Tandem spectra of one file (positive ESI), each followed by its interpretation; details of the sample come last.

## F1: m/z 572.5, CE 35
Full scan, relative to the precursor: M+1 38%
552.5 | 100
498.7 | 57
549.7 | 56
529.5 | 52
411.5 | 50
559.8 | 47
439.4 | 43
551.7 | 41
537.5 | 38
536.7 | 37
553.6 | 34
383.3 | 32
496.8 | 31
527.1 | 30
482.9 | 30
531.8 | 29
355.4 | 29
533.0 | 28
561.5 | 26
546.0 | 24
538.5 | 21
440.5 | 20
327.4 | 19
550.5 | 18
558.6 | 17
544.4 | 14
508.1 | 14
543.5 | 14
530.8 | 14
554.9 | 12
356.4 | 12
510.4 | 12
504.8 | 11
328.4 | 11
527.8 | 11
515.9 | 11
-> Likely inorganic or metal-containing ion. Estimated probability 0.65. Retention 5.1 min.

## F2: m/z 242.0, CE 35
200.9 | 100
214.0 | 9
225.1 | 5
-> Likely inorganic or metal-containing ion. Estimated probability 0.65. Retention 5.3 min.

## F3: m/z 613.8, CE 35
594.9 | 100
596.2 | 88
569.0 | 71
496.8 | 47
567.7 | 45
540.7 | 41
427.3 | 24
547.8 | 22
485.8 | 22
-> Likely inorganic or metal-containing ion. Estimated probability 0.65. Retention 5.4 min.

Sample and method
Listed for the study as a whole: food metagenome, blank sample
Instrument: LTQ-FT (Thermo Fisher Scientific)
Sample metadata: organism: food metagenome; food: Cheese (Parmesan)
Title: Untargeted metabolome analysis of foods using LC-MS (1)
